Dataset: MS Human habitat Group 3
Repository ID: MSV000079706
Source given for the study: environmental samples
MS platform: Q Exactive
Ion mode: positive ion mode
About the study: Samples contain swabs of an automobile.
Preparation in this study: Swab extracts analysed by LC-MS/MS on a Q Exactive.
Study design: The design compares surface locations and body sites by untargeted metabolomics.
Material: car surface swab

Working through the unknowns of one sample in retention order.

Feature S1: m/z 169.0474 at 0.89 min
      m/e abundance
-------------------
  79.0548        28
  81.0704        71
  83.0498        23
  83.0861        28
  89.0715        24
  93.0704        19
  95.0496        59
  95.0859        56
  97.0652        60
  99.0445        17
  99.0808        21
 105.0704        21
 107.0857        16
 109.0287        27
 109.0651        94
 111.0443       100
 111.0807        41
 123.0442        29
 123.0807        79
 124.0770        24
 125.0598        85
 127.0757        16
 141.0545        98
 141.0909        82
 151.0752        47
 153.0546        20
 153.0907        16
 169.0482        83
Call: Best ion formula, uncertain: C6H10NaO4+. The call may need more than this one scan.

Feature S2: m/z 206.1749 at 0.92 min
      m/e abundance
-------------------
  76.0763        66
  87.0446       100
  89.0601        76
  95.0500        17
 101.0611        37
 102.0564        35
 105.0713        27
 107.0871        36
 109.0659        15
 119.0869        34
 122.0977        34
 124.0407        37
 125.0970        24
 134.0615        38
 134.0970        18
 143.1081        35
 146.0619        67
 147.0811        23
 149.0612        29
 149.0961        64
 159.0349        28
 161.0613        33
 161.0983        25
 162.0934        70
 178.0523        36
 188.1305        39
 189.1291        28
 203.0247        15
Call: Best ion formula, uncertain: C10H24NO3+.

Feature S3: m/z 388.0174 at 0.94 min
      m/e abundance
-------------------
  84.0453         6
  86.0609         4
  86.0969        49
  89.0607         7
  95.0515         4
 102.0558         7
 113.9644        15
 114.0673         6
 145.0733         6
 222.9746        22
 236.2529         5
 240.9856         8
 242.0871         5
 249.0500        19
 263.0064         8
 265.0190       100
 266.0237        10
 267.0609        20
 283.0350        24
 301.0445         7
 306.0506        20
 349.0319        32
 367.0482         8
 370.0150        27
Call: By mass alone: 102.0558 C4H8NO2+, 89.0607 C4H9O2+, 86.0969 C5H12N+, 84.0453 C4H6NO+. Commonly read as 86.0969 (leucine or isoleucine immonium), though other structures fit. No confident formula. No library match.
